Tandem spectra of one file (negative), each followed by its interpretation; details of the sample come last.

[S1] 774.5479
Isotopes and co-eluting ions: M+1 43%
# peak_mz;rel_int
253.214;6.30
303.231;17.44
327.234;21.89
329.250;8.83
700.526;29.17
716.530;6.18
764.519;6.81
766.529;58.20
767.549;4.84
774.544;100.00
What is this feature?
Tentative composition C45H77NO7P-. It comes off at 0.6 min.

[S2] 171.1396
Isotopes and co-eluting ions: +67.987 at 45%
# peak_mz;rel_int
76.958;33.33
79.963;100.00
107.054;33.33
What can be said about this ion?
Tentative composition C10H19O2-. This scan alone may not settle the call. Some main peaks are unassigned, so the spectrum may be mixed. It comes off at 0.6 min.

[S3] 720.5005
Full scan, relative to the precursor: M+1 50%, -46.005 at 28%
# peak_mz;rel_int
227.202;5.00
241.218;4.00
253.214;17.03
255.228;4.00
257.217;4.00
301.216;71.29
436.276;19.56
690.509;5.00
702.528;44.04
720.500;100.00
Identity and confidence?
Ion formula C41H71NO7P-; adduct and structure open. This scan alone may not settle the call. It comes off at 0.6 min.
Peaks: 227.202: C14H27O2- | 241.218: C15H29O2- | 301.216: C20H29O2- | 720.500: precursor

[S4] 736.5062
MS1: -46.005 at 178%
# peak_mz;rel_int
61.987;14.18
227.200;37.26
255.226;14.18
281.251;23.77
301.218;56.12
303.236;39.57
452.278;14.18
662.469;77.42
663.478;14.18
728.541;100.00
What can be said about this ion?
Tentative composition C39H76ClNO7P-. Another ion of the same compound would help confirm this. It comes off at 0.6 min.

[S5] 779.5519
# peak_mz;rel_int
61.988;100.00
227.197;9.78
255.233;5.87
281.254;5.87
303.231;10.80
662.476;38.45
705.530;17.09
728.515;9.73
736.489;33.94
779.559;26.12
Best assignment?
Tentative composition C40H80N2O10P-. Another ion of the same compound would help confirm this. It comes off at 0.6 min.
Peaks: 255.233: C16H31O2- | 303.231: C20H31O2- | 662.476: C35H69NO8P- loss of C5H11NO2 | 779.559: precursor

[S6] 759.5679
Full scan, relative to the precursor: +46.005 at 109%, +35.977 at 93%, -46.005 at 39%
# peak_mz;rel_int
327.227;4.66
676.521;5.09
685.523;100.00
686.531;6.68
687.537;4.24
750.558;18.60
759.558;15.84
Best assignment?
Tentative composition C41H80N2O8P-. It comes off at 0.6 min.
Peaks: 685.523: C38H74N2O6P- loss of C3H6O2 | 687.537: C39H76O7P- loss of C2H4N2O | 759.558: precursor

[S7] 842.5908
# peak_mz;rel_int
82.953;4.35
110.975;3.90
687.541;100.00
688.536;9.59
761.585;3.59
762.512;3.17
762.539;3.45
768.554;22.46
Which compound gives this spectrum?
Tentative composition C46H85NO10P-. It comes off at 0.6 min.

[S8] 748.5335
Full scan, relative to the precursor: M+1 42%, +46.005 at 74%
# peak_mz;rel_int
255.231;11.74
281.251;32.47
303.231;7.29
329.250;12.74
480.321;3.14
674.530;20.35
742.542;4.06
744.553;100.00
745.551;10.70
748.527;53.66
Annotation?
Ion formula C43H75NO7P-; adduct and structure open. This scan alone may not settle the call. It comes off at 0.6 min.

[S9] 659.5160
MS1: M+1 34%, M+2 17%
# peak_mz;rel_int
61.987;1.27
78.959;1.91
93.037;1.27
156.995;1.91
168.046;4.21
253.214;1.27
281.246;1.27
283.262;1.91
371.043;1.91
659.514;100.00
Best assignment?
Tentative composition C36H72N2O6P-. It comes off at 0.7 min.
Peaks: 78.959: O3P- | 168.046: C11H6NO- | 281.246: C18H33O2- | 283.262: C18H35O2- | 659.514: precursor

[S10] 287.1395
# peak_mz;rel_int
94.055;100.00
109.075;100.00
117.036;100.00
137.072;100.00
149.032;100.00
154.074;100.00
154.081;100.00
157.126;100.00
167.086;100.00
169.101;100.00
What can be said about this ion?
Tentative composition C16H19N2O3-. This scan alone may not settle the call. Some main peaks are unassigned, so the spectrum may be mixed. It comes off at 0.7 min.

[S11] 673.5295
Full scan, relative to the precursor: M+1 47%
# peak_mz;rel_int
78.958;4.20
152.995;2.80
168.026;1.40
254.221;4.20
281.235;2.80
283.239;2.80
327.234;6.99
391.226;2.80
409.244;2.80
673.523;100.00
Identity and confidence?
A weak lead: SM 32:1;O2, C37H75N2O6P, [M-H]-. It comes off at 0.7 min.
Peaks: 78.958: O3P- | 283.239: C16H31N2O2- | 327.234: C22H31O2- | 391.226: C19H36O6P- | 409.244: C18H38N2O6P- | 673.523: precursor

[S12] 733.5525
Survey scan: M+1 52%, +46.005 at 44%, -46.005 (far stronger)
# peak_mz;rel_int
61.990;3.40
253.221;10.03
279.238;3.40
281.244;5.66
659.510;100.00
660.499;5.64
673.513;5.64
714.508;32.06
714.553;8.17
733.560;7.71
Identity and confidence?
Ion formula C39H78N2O8P-; adduct and structure open. This scan alone may not settle the call. It comes off at 0.7 min.
Peaks: 659.510: C36H72N2O6P- loss of C3H6O2 | 660.499: C36H71NO7P- loss of C3H7NO | 673.513: C38H74O7P- loss of CH4N2O

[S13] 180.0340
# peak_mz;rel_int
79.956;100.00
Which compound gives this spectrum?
Likely formula C5H11NO4S ([M-H]-, ion C5H10NO4S-). This scan alone may not settle the call. It comes off at 0.7 min.
Structure candidates for C5H11NO4S [M-H]-, most likely first: 0.13 Acamprosate, CC(=O)NCCCS(=O)(=O)O | 0.12 CC(C)C(N)C(=O)S(=O)(=O)O (in silico) | 0.06 diethylamino(oxo)methanesulfonic acid, CCN(CC)C(=O)S(=O)(=O)O | 0.69 something else

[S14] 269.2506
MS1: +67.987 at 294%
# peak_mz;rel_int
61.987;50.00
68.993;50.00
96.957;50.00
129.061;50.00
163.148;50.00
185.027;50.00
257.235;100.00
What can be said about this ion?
Ion formula C17H33O2-; adduct and structure open. This scan alone may not settle the call. Some main peaks are unassigned, so the spectrum may be mixed. It comes off at 0.7 min.

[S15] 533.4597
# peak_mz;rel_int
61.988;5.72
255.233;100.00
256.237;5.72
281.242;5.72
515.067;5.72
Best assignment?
[M-H]- of C34H62O4; a weak lead is FAHFA 16:0/18:2, CCCCCC=CCC=CC(CCCCCCC(=O)O)OC(=O)CCCCCCCCCCCCCCC or something close to it. It comes off at 0.7 min.
Peaks: 255.233: C16H31O2-
Structure candidates for C34H62O4 [M-H]-, most likely first: 0.14 FAHFA 16:0/18:2, CCCCCC=CCC=CC(CCCCCCC(=O)O)OC(=O)CCCCCCCCCCCCCCC | 0.86 something else

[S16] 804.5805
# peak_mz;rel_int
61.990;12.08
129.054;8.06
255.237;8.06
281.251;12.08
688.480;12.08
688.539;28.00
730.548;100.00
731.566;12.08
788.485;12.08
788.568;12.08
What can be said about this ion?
Tentative composition C43H83NO10P-. It comes off at 0.7 min.

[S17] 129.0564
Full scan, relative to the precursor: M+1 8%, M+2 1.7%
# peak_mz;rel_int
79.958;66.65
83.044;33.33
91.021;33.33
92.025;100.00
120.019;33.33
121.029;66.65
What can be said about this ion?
Ion formula C6H9O3-; adduct and structure open. This scan alone may not settle the call. Some main peaks are unassigned, so the spectrum may be mixed. It comes off at 0.7 min.

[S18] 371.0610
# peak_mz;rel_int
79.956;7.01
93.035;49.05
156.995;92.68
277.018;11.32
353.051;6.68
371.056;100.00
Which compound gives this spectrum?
[M-H]- of C19H16O6S; best candidate, uncertain: 2-[hydroxy-bis(4-hydroxyphenyl)methyl]benzenesulfonic acid, O=S(=O)(O)c1ccccc1C(O)(c1ccc(O)cc1)c1ccc(O)cc1. It comes off at 0.7 min.
Peaks: 93.035: C6H5O- | 156.995: C6H5O3S- | 277.018: C13H9O5S- loss of C6H6O | 353.051: C19H13O5S- loss of H2O | 371.056: precursor
Structure candidates for C19H16O6S [M-H]-, most likely first: 0.59 2-[hydroxy-bis(4-hydroxyphenyl)methyl]benzenesulfonic acid, O=S(=O)(O)c1ccccc1C(O)(c1ccc(O)cc1)c1ccc(O)cc1 | 0.41 something else

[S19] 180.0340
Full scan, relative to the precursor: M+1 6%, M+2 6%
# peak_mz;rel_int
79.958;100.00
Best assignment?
Likely formula C5H11NO4S ([M-H]-, ion C5H10NO4S-). This scan alone may not settle the call. It comes off at 0.8 min.
Structure candidates for C5H11NO4S [M-H]-, most likely first: 0.13 Acamprosate, CC(=O)NCCCS(=O)(=O)O | 0.12 CC(C)C(N)C(=O)S(=O)(=O)O (in silico) | 0.06 diethylamino(oxo)methanesulfonic acid, CCN(CC)C(=O)S(=O)(=O)O | 0.69 something else

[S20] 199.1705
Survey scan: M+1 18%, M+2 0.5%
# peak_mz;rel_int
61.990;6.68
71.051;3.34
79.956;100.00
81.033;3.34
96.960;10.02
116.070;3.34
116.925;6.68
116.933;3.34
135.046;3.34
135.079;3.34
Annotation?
Tentative composition C12H23O2-. Some main peaks are unassigned, so the spectrum may be mixed. It comes off at 0.8 min.

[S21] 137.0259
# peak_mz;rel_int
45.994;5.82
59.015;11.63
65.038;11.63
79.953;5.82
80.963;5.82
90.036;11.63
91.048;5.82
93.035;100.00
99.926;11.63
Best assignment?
By mass alone: 59.015 C2H3O2-. It comes off at 0.8 min.

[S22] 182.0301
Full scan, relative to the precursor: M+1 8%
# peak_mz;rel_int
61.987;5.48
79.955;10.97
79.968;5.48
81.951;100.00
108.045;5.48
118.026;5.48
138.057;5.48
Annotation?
Reads as inorganic or metal-containing ion. It comes off at 0.8 min.

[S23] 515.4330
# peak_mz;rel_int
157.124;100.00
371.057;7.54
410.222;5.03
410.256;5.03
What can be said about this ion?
Tentative composition C30H59O6-. This scan alone may not settle the call. It comes off at 0.8 min.
Peaks: 157.124: C9H17O2-

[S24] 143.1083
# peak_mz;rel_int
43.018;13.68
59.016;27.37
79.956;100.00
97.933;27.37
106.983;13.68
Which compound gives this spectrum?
Tentative composition C8H15O2-. Some main peaks are unassigned, so the spectrum may be mixed. The spectrum may be mixed. It comes off at 0.8 min.

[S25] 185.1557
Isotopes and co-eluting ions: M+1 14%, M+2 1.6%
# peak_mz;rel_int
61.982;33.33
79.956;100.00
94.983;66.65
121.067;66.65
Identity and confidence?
Ion formula C11H21O2-; adduct and structure open. This scan alone may not settle the call. Some main peaks are unassigned, so the spectrum may be mixed. It comes off at 0.8 min.

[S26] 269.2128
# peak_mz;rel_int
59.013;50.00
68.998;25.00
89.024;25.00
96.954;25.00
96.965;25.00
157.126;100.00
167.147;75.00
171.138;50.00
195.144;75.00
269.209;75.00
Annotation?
Tentative composition C16H29O3-. This scan alone may not settle the call. The spectrum may be mixed. It comes off at 0.8 min.

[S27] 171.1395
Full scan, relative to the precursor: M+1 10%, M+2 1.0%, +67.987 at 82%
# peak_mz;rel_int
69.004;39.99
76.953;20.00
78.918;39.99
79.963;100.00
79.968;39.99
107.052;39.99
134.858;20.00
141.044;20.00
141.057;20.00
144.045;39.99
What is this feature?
Tentative composition C10H19O2-. Some main peaks are unassigned, so the spectrum may be mixed. It comes off at 0.8 min.

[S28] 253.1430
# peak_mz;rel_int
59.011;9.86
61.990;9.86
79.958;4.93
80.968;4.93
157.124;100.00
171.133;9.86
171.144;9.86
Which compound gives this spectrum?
Candidate ion formulas, none certain: C14H21O4- (score 0.17, explains 37%). By mass alone: 157.124 C9H17O2-. It comes off at 0.8 min.

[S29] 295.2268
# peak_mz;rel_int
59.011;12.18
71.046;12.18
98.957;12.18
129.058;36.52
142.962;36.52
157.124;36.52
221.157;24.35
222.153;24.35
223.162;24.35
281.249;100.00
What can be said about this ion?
Tentative composition C18H31O3-. This scan alone may not settle the call. Some main peaks are unassigned, so the spectrum may be mixed. The spectrum may be mixed. It comes off at 0.8 min.

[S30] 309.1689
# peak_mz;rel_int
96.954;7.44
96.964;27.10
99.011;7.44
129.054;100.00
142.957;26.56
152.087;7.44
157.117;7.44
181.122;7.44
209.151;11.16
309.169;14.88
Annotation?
Likely formula C17H26O5 ([M-H]-, ion C17H25O5-). This scan alone may not settle the call. It comes off at 0.8 min.
Peaks: 129.054: C6H9O3- loss of C11H16O2 | 181.122: C11H17O2- loss of C6H8O3 | 309.169: precursor

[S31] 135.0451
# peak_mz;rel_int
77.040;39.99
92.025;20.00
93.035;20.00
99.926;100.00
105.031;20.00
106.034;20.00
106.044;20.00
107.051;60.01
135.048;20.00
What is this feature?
Likely formula C8H8O2 ([M-H]-, ion C8H7O2-). It comes off at 0.8 min.

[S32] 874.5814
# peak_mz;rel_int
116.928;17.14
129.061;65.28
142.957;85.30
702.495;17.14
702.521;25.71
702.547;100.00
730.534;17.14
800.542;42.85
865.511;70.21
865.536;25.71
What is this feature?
A weak lead: PS 38:2, C44H82NO10P, [M+CH3COO]-. It comes off at 0.8 min.

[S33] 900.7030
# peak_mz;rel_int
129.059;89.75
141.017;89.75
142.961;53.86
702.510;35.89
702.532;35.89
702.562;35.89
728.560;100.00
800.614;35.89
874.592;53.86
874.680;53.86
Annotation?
No annotation. It comes off at 0.8 min.

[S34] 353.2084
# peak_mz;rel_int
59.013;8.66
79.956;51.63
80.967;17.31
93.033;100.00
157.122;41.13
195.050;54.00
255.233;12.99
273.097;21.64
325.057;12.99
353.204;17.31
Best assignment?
By mass alone: 59.013 C2H3O2-. The spectrum may be mixed. It comes off at 0.8 min.

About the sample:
Organism: Homo sapiens
MS platform: ABI Sciex 6600 TripleTOF
Preparation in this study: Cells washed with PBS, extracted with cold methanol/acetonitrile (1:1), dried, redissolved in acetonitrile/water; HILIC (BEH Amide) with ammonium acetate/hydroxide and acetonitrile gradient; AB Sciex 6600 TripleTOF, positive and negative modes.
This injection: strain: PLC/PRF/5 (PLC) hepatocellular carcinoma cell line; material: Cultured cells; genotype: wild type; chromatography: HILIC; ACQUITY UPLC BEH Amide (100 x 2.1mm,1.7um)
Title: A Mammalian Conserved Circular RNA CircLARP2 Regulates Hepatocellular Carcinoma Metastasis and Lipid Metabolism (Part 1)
